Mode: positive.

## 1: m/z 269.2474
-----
95.085 (rel. 69) C7H11+;
97.102 (rel. 50) C7H13+;
107.085 (rel. 97) C8H11+;
109.099 (rel. 111);
111.080 (rel. 71) C7H11O+;
121.100 (rel. 150) C9H13+;
123.116 (rel. 136) C9H15+;
125.097 (rel. 80);
125.132 (rel. 44) C9H17+;
135.117 (rel. 361) C10H15+;
137.133 (rel. 101) C10H17+;
139.112 (rel. 102) C9H15O+;
149.132 (rel. 377);
150.136 (rel. 44);
153.127 (rel. 94) C10H17O+;
157.122 (rel. 48) C9H17O2+;
163.148 (rel. 290);
167.144 (rel. 103) C11H19O+;
177.163 (rel. 110);
178.167 (rel. 45);
181.159 (rel. 69) C12H21O+;
195.175 (rel. 48);
195.212 (rel. 69);
219.211 (rel. 1000) C16H27+;
220.214 (rel. 210);
237.221 (rel. 727) C16H29O+;
238.225 (rel. 164);
269.247 (rel. 225) precursor
-----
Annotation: Composition C17H33O2+; not identified further. Likely class: Fatty Acyls. Estimated probability 1.00. RT = 508 s

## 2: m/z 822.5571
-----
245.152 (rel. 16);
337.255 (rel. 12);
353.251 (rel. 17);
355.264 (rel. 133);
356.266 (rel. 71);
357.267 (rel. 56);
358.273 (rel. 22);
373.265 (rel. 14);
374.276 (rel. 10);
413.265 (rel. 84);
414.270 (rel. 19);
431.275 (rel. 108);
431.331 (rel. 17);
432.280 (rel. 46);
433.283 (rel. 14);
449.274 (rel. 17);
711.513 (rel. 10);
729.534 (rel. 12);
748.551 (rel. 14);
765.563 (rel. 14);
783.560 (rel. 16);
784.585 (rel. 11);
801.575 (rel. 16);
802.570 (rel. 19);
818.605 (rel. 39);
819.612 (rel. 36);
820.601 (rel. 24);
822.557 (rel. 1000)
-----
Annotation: Tentative composition C48H78NaO9+. The selected precursor is its M+1 isotope peak. Estimated probability 0.53. RT = 509 s

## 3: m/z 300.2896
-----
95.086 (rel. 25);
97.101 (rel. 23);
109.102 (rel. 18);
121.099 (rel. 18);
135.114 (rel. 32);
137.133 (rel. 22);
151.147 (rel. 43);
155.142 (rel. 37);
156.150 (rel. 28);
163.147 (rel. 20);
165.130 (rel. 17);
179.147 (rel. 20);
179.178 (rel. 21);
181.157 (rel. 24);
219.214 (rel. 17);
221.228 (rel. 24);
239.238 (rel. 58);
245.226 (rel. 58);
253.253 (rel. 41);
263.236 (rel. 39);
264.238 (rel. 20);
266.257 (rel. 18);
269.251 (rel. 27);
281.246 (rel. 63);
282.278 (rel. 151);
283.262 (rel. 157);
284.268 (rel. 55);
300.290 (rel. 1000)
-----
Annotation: Likely formula C18H37NO2 ([M+H]+, ion C18H38NO2+). RT = 510 s

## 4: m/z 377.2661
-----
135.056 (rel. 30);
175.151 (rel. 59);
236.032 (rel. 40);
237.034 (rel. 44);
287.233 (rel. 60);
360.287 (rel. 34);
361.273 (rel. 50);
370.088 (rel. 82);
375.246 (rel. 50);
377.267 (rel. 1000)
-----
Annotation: Tentative composition C21H38NaO4+. This scan alone may not settle the call. RT = 511 s

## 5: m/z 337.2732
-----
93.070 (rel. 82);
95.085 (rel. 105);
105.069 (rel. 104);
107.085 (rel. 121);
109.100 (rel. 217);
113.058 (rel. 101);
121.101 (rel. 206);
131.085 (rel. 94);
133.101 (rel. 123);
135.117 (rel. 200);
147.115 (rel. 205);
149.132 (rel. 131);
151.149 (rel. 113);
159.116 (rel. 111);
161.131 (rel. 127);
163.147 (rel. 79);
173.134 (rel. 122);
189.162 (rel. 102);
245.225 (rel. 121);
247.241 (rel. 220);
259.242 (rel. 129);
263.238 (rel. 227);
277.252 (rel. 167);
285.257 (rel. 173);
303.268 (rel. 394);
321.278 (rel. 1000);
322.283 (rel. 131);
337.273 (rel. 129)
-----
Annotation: Composition C21H37O3+; not identified further. RT = 516 s

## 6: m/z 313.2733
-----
95.051 (rel. 68);
113.059 (rel. 251) C6H9O2+;
114.063 (rel. 71);
123.116 (rel. 40) C9H15+;
135.116 (rel. 48) C10H15+;
149.132 (rel. 51) C11H17+;
163.145 (rel. 42);
219.210 (rel. 41) C16H27+;
237.222 (rel. 289) C16H29O+;
238.219 (rel. 55);
253.255 (rel. 45);
277.250 (rel. 101);
295.264 (rel. 1000) C19H35O2+;
296.268 (rel. 225);
297.273 (rel. 59);
311.254 (rel. 43);
313.270 (rel. 85) precursor
-----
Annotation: Likely formula C19H36O3 ([M+H]+, ion C19H37O3+). Estimated probability 0.85. RT = 520 s.
Structure candidates for C19H36O3 [M+H]+, most likely first: 0.15 CCCCCCCCCCCCCC=CC(=O)CC(O)CO (in silico); 0.85 something else

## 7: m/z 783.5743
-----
159.117 (rel. 43) C12H15+;
184.073 (rel. 153) C9H12O4+•;
245.153 (rel. 47) C16H21O2+;
247.170 (rel. 54) C16H23O2+;
355.263 (rel. 1000) C24H35O2+;
356.265 (rel. 223);
357.274 (rel. 81);
373.273 (rel. 171) C24H37O3+;
401.264 (rel. 75);
403.280 (rel. 140);
404.287 (rel. 59);
729.544 (rel. 93) C48H73O5+;
730.549 (rel. 42);
747.549 (rel. 105);
748.554 (rel. 73)
-----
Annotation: Tentatively CC(CCC(=O)O)C1CCC2C3C(O)CC4CC(OC(=O)CCC(C)C5CCC6C7C(O)CC8CC(O)CCC8(C)C7CC(O)C56C)CCC4(C)C3CCC12C or a related isomer (C48H78O8, [M+H]+). Estimated probability 0.50. RT = 521 s.
Structure candidates for C48H78O8 [M+H]+, most likely first: 0.23 CC(CCC(=O)O)C1CCC2C3C(O)CC4CC(OC(=O)CCC(C)C5CCC6C7C(O)CC8CC(O)CCC8(C)C7CC(O)C56C)CCC4(C)C3CCC12C; 0.12 CC(CCC(=O)OC1CCC2(C)C(C1)CC(O)C1C2CC(O)C2(C)C(C(C)CCC(=O)O)CCC12)C1CCC2C3CCC4CC(O)CCC4(C)C3CC(O)C12C; 0.07 CC(CCC(=O)OC1CCC2(C)C(C1)CC(O)C1C2CC(O)C2(C)C(C(C)CCC(=O)O)CCC12)C1CCC2C3C(O)CC4CC(O)CCC4(C)C3CCC12C; 0.58 something else

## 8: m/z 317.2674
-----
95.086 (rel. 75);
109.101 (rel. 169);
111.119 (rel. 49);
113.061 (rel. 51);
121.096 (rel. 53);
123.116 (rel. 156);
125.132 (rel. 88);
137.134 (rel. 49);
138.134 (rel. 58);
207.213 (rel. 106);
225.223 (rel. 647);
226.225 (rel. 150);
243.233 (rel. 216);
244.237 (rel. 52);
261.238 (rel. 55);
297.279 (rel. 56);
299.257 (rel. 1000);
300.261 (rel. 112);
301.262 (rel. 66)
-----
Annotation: Precursor loses H2O to 299.257. Low-mass fragments fit 125.132 C9H17+, 109.101 C8H13+, 95.086 C7H11+. RT = 521 s

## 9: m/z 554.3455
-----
95.085 (rel. 51) C7H11+;
98.983 (rel. 133) H4O4P+;
106.050 (rel. 122) C3H8NO3+;
155.009 (rel. 278) C3H8O5P+;
173.021 (rel. 160) C3H10O6P+;
260.053 (rel. 138) C6H15NO8P+;
261.057 (rel. 51);
295.295 (rel. 55);
297.276 (rel. 91);
337.330 (rel. 64);
369.336 (rel. 1000) C23H45O3+;
370.338 (rel. 325);
371.342 (rel. 149);
382.334 (rel. 170);
383.329 (rel. 91);
449.303 (rel. 293) C23H46O6P+;
450.305 (rel. 116);
451.310 (rel. 60);
536.334 (rel. 252) C26H51NO8P+;
537.338 (rel. 76);
551.385 (rel. 40);
554.345 (rel. 366) precursor
-----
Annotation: Likely the lipid LPS 20:0 (C26H52NO9P, [M+H]+). Estimated probability 0.75. RT = 522 s

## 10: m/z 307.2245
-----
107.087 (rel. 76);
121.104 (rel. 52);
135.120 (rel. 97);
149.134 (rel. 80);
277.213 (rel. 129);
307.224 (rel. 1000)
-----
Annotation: Composition C17H32NaO3+; not identified further. This ion alone may not settle the call. RT = 526 s

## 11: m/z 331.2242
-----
109.101 (rel. 51) C8H13+;
119.086 (rel. 82) C9H11+;
135.117 (rel. 97) C10H15+;
149.132 (rel. 49) C11H17+;
177.165 (rel. 74) C13H21+;
219.211 (rel. 91) C16H27+;
221.224 (rel. 70);
237.223 (rel. 88);
245.226 (rel. 103) C18H29+;
263.235 (rel. 138);
295.263 (rel. 75);
297.272 (rel. 84);
311.253 (rel. 139);
313.274 (rel. 78);
331.225 (rel. 1000) precursor
-----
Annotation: Tentative composition C19H32NaO3+. This ion alone may not settle the call. Estimated probability 0.79. RT = 532 s

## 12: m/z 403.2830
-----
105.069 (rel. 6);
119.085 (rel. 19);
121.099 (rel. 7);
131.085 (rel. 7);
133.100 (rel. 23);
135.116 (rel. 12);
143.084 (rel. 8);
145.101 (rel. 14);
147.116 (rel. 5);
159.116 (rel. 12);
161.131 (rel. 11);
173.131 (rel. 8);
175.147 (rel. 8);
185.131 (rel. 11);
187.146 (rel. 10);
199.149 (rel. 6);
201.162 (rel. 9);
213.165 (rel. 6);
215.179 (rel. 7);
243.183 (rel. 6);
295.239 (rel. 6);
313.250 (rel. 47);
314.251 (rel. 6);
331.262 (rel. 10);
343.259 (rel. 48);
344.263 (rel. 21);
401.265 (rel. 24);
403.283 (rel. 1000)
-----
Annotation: Low-mass fragments fit 161.131 C12H17+, 159.116 C12H15+, 147.116 C11H15+, 145.101 C11H13+, 135.116 C10H15+, 133.100 C10H13+, 131.085 C10H11+, 119.085 C9H11+. RT = 535 s

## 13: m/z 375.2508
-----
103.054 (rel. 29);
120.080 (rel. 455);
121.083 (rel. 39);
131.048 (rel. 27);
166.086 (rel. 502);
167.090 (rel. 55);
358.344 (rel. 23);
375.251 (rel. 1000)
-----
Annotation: Low-mass fragments fit 120.080 C8H10N+, 103.054 C8H7+. RT = 535 s

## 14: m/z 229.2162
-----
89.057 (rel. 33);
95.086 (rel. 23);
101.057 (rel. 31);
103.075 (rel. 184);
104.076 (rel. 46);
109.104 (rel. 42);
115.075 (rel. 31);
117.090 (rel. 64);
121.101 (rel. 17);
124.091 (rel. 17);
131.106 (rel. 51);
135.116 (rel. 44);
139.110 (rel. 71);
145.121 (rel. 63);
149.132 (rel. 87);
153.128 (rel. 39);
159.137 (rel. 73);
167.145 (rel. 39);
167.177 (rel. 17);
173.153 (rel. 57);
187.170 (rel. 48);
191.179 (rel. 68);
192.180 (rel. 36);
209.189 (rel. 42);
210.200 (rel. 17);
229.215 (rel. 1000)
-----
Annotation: Likely formula C14H28O2 ([M+H]+, ion C14H29O2+). RT = 535 s

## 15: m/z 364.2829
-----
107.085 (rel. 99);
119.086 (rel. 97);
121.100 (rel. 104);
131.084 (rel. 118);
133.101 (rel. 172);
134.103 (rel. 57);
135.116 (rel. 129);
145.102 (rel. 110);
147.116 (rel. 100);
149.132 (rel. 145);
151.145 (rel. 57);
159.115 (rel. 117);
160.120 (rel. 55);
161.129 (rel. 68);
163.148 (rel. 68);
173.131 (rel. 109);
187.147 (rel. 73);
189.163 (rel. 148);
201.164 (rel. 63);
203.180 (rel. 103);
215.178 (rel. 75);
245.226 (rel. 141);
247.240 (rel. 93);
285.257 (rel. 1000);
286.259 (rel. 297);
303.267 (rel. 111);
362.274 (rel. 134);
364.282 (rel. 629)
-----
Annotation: Tentative composition C20H39NNaO3+. This ion alone may not settle the call. RT = 535 s

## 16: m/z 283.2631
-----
95.086 (rel. 92) C7H11+;
97.063 (rel. 61);
97.102 (rel. 48) C7H13+;
105.068 (rel. 47);
107.085 (rel. 86) C8H11+;
109.100 (rel. 124) C8H13+;
111.080 (rel. 78) C7H11O+;
111.117 (rel. 51) C8H15+;
121.101 (rel. 150) C9H13+;
125.095 (rel. 60) C8H13O+;
135.116 (rel. 254) C10H15+;
136.117 (rel. 73);
137.132 (rel. 60) C10H17+;
149.132 (rel. 242) C11H17+;
151.147 (rel. 102);
153.127 (rel. 198) C10H17O+;
157.120 (rel. 66);
163.148 (rel. 237);
167.141 (rel. 52);
177.163 (rel. 98);
191.180 (rel. 45);
195.174 (rel. 65) C13H23O+;
213.185 (rel. 53) C13H25O2+;
233.226 (rel. 1000) C17H29+;
234.229 (rel. 225);
251.237 (rel. 774) C17H31O+;
252.239 (rel. 120);
283.264 (rel. 228) precursor
-----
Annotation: Tentatively the lipid FA 17:1 methyl ester (C18H34O2, [M+H]+). Estimated probability 0.53. RT = 542 s

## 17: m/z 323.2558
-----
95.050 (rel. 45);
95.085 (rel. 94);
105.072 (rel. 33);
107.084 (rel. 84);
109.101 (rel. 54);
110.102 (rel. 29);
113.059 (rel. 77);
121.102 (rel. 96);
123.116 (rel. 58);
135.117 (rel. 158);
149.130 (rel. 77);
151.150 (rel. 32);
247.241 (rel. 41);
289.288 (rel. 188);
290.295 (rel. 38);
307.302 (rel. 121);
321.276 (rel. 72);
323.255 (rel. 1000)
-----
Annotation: Composition C18H36NaO3+; not identified further. This ion alone may not settle the call. RT = 542 s

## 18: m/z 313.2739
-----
97.100 (rel. 57) C7H13+;
107.087 (rel. 88);
109.101 (rel. 131) C8H13+;
119.085 (rel. 79) C9H11+;
121.100 (rel. 64) C9H13+;
123.115 (rel. 75);
133.101 (rel. 73) C10H13+;
135.117 (rel. 114) C10H15+;
137.094 (rel. 65);
139.114 (rel. 54);
149.131 (rel. 105);
161.133 (rel. 164);
163.147 (rel. 84);
167.142 (rel. 77) C11H19O+;
175.146 (rel. 90);
179.178 (rel. 99) C13H23+;
181.158 (rel. 77) C12H21O+;
193.159 (rel. 57);
219.210 (rel. 66) C16H27+;
239.237 (rel. 109) C16H31O+;
245.226 (rel. 318) C18H29+;
257.241 (rel. 81);
263.237 (rel. 521) C18H31O+;
264.238 (rel. 80);
265.252 (rel. 59) C18H33O+;
295.264 (rel. 76) C19H35O2+;
297.278 (rel. 101);
313.274 (rel. 1000) precursor
-----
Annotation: Tentatively the lipid FA 18:1;O methyl ester (C19H36O3, [M+H]+). Estimated probability 0.63. RT = 543 s

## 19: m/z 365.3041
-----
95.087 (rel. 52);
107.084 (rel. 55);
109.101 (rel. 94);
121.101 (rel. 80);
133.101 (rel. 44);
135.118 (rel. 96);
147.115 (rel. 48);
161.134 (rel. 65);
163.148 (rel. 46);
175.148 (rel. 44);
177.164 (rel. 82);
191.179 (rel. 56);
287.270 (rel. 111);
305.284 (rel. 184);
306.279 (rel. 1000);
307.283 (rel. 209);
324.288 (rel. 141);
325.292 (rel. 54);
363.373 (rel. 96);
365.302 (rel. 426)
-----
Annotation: Tentative composition C23H41O3+. This scan alone may not settle the call. Some main peaks are unassigned, so the spectrum may be mixed. RT = 544 s

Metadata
Sample origin: Homo sapiens
Mass spectrometer: maXis
Study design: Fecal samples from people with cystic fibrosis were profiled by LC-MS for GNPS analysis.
Material: feces
Clinical group: cystic fibrosis
Project: CF Fecal study
Accession: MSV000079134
